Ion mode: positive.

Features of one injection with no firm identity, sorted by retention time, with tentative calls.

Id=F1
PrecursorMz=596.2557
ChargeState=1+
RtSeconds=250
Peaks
126.022:7958 "C2H8NO3S+"
180.102:7963 "C10H14NO2+"
199.148:2137 "C15H19+"
208.064:2370 "C7H14NO4S+"
209.133:3901 "C16H17+"
227.144:2697 "C16H19O+"
319.242:3884 "C24H31+"
337.253:6948 "C24H33O+"
345.181:2184
462.268:9999 "C22H40NO9+"
-> [M+H]+ of C26H45NO10S2; a weak lead is 3-Sulfocholyltaurine, CC(CCC(=O)NCCS(=O)(=O)O)C1CCC2C3C(O)CC4CC(OS(=O)(=O)O)CCC4(C)C3CC(O)C12C or something close to it. Likely class: Steroids and steroid derivatives. Confidence 0.52.
Ranked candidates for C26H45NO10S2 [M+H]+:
- 3-Sulfocholyltaurine, CC(CCC(=O)NCCS(=O)(=O)O)C1CCC2C3C(O)CC4CC(OS(=O)(=O)O)CCC4(C)C3CC(O)C12C, p=15%
- CC(CCC(=O)NCCS(=O)(=O)O)C1CCC2C3C(OS(=O)(=O)O)CC4CC(O)CCC4(C)C3CC(O)C12C, p=9%
- CC(CCC(=O)NCCS(=O)(=O)O)C1CCC2C3C(OS(=O)(=O)O)C(O)C4CC(O)CCC4(C)C3CCC12C, p=5%
- none of these, p=71%

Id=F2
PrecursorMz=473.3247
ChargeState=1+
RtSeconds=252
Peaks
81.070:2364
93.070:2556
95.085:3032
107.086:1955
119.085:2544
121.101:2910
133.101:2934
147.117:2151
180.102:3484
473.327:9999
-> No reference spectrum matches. No formula scored well. By mass alone: 147.117 C11H15+, 133.101 C10H13+, 121.101 C9H13+, 119.085 C9H11+, 107.086 C8H11+, 95.085 C7H11+, 93.070 C7H9+, 81.070 C6H9+.

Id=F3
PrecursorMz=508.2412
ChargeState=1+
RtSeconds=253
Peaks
95.086:1234 "C7H11+"
107.086:1125 "C8H11+"
148.073:3144 "C7H11NNaO+"
180.101:1910 "C10H14NO2+"
202.084:6230 "C10H13NNaO2+"
315.167:5864 "C16H24N2NaO3+"
356.266:1961
411.251:4692
429.262:3330 "C24H35N3O4+•"
508.241:9999 "precursor"
-> Ion C26H35N3NaO6+, likely [M+Na]+ of C26H35N3O6; structure open. This ion alone may not settle the call. Confidence 0.75.

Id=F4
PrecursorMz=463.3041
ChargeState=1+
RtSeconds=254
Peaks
81.070:4533 "C6H9+"
95.086:3852 "C7H11+"
105.070:3313 "C8H9+"
107.086:4641 "C8H11+"
109.101:3466 "C8H13+"
126.022:9999
145.101:4094 "C11H13+"
159.117:4096 "C12H15+"
253.195:4079 "C19H25+"
445.297:5156 "C27H41O5+"
-> Ion formula C27H43O6+; adduct and structure open. This scan alone may not settle the call. Confidence 0.91.

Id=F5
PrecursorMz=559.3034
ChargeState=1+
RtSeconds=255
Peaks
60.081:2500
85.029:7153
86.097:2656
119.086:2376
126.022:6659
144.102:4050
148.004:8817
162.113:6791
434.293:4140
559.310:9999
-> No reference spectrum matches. No formula scored well. By mass alone: 119.086 C9H11+, 86.097 C5H12N+, 85.029 C4H5O2+, 60.081 C3H10N+. Commonly read as 86.097 (leucine or isoleucine immonium), 85.029 (the acylcarnitine marker), though other structures fit.

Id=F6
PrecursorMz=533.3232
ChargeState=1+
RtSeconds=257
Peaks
126.022:3520 "C2H8NO3S+"
142.939:9999
159.117:917 "C12H15+"
227.143:1072 "C16H19O+"
319.242:1214
337.253:2756
417.238:2165
435.250:1092 "C20H39N2O6S+"
462.268:5698 "C26H40NO4S+"
480.279:1493 "C26H42NO5S+"
-> Ion formula C26H49N2O7S+; adduct and structure open. Likely class: Steroids and steroid derivatives. Confidence 0.98.

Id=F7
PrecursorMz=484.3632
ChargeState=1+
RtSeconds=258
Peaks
107.085:1866 "C8H11+"
113.060:2302 "C6H9O2+"
159.117:1889 "C12H15+"
180.102:2583 "C10H14NO2+"
253.195:2590 "C19H25+"
255.211:4260 "C19H27+"
271.205:2619
331.165:2871
359.161:9999
413.303:2031 "C27H41O3+"
-> Ion formula C27H50NO6+; adduct and structure open. Likely class: Steroids and steroid derivatives. Confidence 0.95.

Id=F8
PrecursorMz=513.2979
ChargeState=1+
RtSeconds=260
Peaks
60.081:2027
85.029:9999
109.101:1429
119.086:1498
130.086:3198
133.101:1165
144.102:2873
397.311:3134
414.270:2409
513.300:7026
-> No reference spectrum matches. No formula scored well. By mass alone: 133.101 C10H13+, 119.086 C9H11+, 109.101 C8H13+, 85.029 C4H5O2+, 60.081 C3H10N+. Commonly read as 85.029 (the acylcarnitine marker), though other structures fit.

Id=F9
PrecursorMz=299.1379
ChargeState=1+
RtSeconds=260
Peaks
95.086:561 "C7H11+"
187.148:455 "C14H19+"
212.131:464 "C14H16N2+•"
225.103:492 "C14H13N2O+"
234.185:817
240.127:411 "C15H16N2O+•"
271.144:2001 "C16H19N2O2+"
281.225:843
284.116:406 "C16H16N2O3+•"
299.139:9999 "precursor"
-> Ion formula probably C17H19N2O3+. The call may need more than this one scan. Confidence 0.63.

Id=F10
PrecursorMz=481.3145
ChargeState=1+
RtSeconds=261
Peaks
81.070:3501 "C6H9+"
104.107:3383
126.022:5512
147.117:3642 "C11H15+"
161.133:3342 "C12H17+"
253.195:9999 "C19H25+"
255.211:5278 "C19H27+"
271.204:3376
409.273:5400 "C27H37O3+"
427.282:3645 "C27H39O4+"
-> Ion C27H45O7+, likely [M+H]+ of C27H44O7; structure open. Likely class: Steroids and steroid derivatives. Confidence 0.81.

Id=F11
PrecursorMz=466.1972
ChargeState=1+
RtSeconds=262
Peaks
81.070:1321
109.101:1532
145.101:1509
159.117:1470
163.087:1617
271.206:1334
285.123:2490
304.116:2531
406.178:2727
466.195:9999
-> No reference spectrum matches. No formula scored well. Precursor loses C2H4O2 to 406.178. By mass alone: 159.117 C12H15+, 145.101 C11H13+, 109.101 C8H13+, 81.070 C6H9+.

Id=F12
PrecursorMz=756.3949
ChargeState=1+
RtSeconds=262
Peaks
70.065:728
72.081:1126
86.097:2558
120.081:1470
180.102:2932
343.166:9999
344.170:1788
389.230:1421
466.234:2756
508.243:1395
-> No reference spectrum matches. No formula scored well. By mass alone: 120.081 C8H10N+, 86.097 C5H12N+, 72.081 C4H10N+, 70.065 C4H8N+. Commonly read as 86.097 (leucine or isoleucine immonium), though other structures fit.

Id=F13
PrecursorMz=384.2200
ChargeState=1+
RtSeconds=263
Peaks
81.070:6083 "C6H9+"
85.011:7153 "C4H5S+"
93.070:5790 "C7H9+"
107.086:4577 "C8H11+"
127.021:9999 "C6H7OS+"
131.086:6201 "C10H11+"
145.032:4848 "C6H9O2S+"
255.211:5605 "C19H27+"
331.227:8139
367.194:9027 "C20H31O4S+"
-> Ion formula probably C20H34NO4S+. Confidence 0.69.

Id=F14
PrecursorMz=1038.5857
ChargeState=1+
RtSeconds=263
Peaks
70.066:1725
72.081:1694
86.097:3112
355.264:4521 "C24H35O2+"
363.304:1514 "C27H39+"
373.274:3508 "C24H37O3+"
381.316:9999 "C27H41O+"
399.326:8891 "C27H43O2+"
417.337:6401 "C27H45O3+"
435.346:1409 "C27H47O4+"
-> Ion formula probably C50H88NO21+. Confidence 0.53.

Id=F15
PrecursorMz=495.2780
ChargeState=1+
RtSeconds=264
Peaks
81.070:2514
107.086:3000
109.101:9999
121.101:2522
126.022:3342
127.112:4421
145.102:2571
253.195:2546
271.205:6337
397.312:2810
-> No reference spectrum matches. No formula scored well. By mass alone: 145.102 C11H13+, 121.101 C9H13+, 109.101 C8H13+, 107.086 C8H11+, 81.070 C6H9+.

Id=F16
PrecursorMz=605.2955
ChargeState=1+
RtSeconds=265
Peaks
86.097:1385 "C5H12N+"
124.076:1066 "C7H10NO+"
180.102:9999 "C10H14NO2+"
181.105:563
243.113:666 "C14H15N2O2+"
285.123:855 "C16H17N2O3+"
301.155:411 "C17H21N2O3+"
303.134:1368 "C16H19N2O4+"
303.170:3725 "C17H23N2O3+"
328.169:424
-> Ion C33H41N4O7+, likely [M+H]+ of C33H40N4O7; structure open. Likely class: Tetrapyrroles and derivatives. Confidence 0.89.

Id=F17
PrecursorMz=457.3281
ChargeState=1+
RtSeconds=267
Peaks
81.070:275 "C6H9+"
85.028:249 "C4H5O2+"
95.086:231 "C7H11+"
107.085:222 "C8H11+"
109.101:249 "C8H13+"
121.101:266 "C9H13+"
133.101:201 "C10H13+"
149.096:213 "C10H13O+"
162.113:1009
457.329:9999 "precursor"
-> Ion formula probably C29H45O4+. This scan alone may not settle the call. Confidence 0.76.

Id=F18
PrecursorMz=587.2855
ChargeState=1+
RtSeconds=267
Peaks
297.123:2048 "C17H17N2O3+"
344.177:2893 "C22H22N3O+"
346.190:1631
360.207:2583 "C23H26N3O+"
390.182:1326 "C23H24N3O3+"
404.196:2279 "C24H26N3O3+"
462.203:9999 "C26H28N3O5+"
463.210:6166 "C28H31O6+"
464.217:2303 "C26H30N3O5+"
587.286:2898 "precursor"
-> Ion C33H39N4O6+, likely [M+H]+ of C33H38N4O6; structure open. Likely class: Tetrapyrroles and derivatives. Confidence 0.89.
Ranked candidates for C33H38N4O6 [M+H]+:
- C=CC1=C(C)C(=O)NC1=CC1=NC(=Cc2[nH]c(CC3NC(=O)C(CC)=C3C)c(C)c2CCC(=O)O)C(CCC(=O)O)=C1C (in silico), p=12%
- none of these, p=88%

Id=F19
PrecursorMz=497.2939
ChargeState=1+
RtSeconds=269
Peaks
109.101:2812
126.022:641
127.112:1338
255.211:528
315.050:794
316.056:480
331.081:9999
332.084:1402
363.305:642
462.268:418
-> Ion formula probably C27H45O6S+. This scan alone may not settle the call. Much of the strong signal is not assigned to this ion.

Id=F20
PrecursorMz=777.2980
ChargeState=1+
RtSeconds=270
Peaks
70.065:346
72.081:378
86.097:620 "C5H12N+"
243.112:755 "C14H15N2O2+"
271.144:337
285.123:1869 "C16H17N2O3+"
299.139:9999 "C17H19N2O3+"
300.143:938
301.154:326
303.134:1900 "C16H19N2O4+"
-> Ion formula probably C39H45N4O13+. Confidence 0.77.

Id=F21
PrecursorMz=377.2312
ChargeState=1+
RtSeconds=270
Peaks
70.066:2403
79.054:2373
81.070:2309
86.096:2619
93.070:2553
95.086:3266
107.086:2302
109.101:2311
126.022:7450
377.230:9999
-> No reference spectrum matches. No formula scored well. By mass alone: 109.101 C8H13+, 107.086 C8H11+, 95.086 C7H11+, 93.070 C7H9+, 86.096 C5H12N+, 81.070 C6H9+, 79.054 C6H7+, 70.066 C4H8N+. Commonly read as 86.096 (leucine or isoleucine immonium), 70.066 (proline immonium), though other structures fit.

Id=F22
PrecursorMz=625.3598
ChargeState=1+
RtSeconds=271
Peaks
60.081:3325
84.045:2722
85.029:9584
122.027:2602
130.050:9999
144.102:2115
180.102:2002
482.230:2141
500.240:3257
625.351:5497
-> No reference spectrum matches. No formula scored well. By mass alone: 130.050 C5H8NO3+, 85.029 C4H5O2+, 84.045 C4H6NO+, 60.081 C3H10N+. Commonly read as 85.029 (the acylcarnitine marker), 84.045 (glutamate or glutamine fragment), though other structures fit.

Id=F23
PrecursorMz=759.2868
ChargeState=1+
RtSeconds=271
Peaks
70.065:400 "C4H8N+"
86.097:892 "C5H12N+"
180.102:575 "C10H14NO2+"
297.123:9999 "C17H17N2O3+"
298.126:800
299.139:1282 "C17H19N2O3+"
343.166:896 "C19H23N2O4+"
583.256:4541 "C33H35N4O6+"
584.257:762
-> Ion formula probably C39H43N4O12+. Likely class: Tetrapyrroles and derivatives. Confidence 0.75.

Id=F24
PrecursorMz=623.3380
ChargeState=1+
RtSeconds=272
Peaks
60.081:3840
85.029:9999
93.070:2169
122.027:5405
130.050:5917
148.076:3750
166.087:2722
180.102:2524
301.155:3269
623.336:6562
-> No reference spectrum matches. No formula scored well. By mass alone: 130.050 C5H8NO3+, 93.070 C7H9+, 85.029 C4H5O2+, 60.081 C3H10N+. Commonly read as 85.029 (the acylcarnitine marker), though other structures fit.

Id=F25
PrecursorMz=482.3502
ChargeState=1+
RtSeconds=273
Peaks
81.070:2754 "C6H9+"
93.070:2707 "C7H9+"
107.086:3247 "C8H11+"
119.016:3449
126.022:4777
133.101:2905 "C10H13+"
317.065:9999
393.280:4523 "C27H37O2+"
411.289:4565 "C27H39O3+"
429.302:5195 "C27H41O4+"
-> Ion formula C27H48NO6+; adduct and structure open. Likely class: Steroids and steroid derivatives. Confidence 0.98.

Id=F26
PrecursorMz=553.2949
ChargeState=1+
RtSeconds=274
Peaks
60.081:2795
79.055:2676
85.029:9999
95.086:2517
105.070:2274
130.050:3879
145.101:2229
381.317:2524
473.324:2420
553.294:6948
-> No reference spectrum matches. No formula scored well. By mass alone: 145.101 C11H13+, 130.050 C5H8NO3+, 105.070 C8H9+, 95.086 C7H11+, 85.029 C4H5O2+, 79.055 C6H7+, 60.081 C3H10N+. Commonly read as 85.029 (the acylcarnitine marker), though other structures fit.

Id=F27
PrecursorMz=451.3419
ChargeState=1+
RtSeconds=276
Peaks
81.070:3366 "C6H9+"
85.029:3171 "C4H5O2+"
109.101:3845 "C8H13+"
159.117:3110 "C12H15+"
253.195:5644
255.211:4282
271.206:3386
311.237:3718
381.316:9999
399.325:4074
-> Ion C27H47O5+, likely [M+H]+ of C27H46O5; structure open. Confidence 0.76.

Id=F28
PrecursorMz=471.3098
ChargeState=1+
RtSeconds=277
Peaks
81.070:2678 "C6H9+"
85.029:9999 "C4H5O2+"
95.086:2922 "C7H11+"
107.086:2646 "C8H11+"
119.085:2023 "C9H11+"
121.101:2932 "C9H13+"
133.101:2326 "C10H13+"
145.101:2015 "C11H13+"
147.117:2282 "C11H15+"
471.309:9452 "precursor"
-> Ion formula C29H43O5+; adduct and structure open. This scan alone may not settle the call. Confidence 0.97.

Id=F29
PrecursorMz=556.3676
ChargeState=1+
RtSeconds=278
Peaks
85.029:6703 "C4H5O2+"
95.086:3820 "C7H11+"
107.086:3977 "C8H11+"
109.101:4235 "C8H13+"
122.027:4934 "C3H8NO2S+"
145.101:3774 "C11H13+"
162.112:9999 "C7H16NO3+"
363.307:3767
457.330:8710 "C29H45O4+"
458.331:6547 "C25H48NO4S+"
-> Ion formula probably C30H54NO6S+. Confidence 0.53.

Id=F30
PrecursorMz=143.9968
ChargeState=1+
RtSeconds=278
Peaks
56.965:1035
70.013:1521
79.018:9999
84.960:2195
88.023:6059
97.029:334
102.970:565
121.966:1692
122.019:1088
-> Likely inorganic or metal-containing ion. This scan alone may not settle the call. Confidence 0.78.

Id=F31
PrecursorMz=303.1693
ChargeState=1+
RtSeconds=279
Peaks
95.085:359
124.076:1831 "C7H10NO+"
138.092:324
180.102:9999 "C10H14NO2+"
181.105:765
243.150:764 "C15H19N2O+"
303.170:1377 "precursor"
-> Ion C17H23N2O3+, likely [M+H]+ of C17H22N2O3; structure open. Confidence 0.72.

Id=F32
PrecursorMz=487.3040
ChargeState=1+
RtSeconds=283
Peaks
81.070:3698 "C6H9+"
95.085:4436 "C7H11+"
107.086:4658 "C8H11+"
109.101:3252 "C8H13+"
119.086:4260 "C9H11+"
121.102:4606 "C9H13+"
145.101:3259 "C11H13+"
159.117:3308 "C12H15+"
162.113:3742
487.302:9999 "precursor"
-> Ion C27H44NaO6+, likely [M+Na]+ of C27H44O6; structure open. This scan alone may not settle the call. Confidence 0.83.

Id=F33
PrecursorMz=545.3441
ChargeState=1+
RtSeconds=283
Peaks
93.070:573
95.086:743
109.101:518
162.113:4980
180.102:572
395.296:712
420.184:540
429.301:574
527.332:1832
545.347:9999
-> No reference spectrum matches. No formula scored well. Precursor loses H2O to 527.332. By mass alone: 109.101 C8H13+, 95.086 C7H11+, 93.070 C7H9+.

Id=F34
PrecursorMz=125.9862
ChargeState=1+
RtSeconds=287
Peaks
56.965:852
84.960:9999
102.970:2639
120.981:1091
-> Probably not a sample metabolite as such: calcium adduct ion, CaC3H4NO2+. Confidence 0.65.
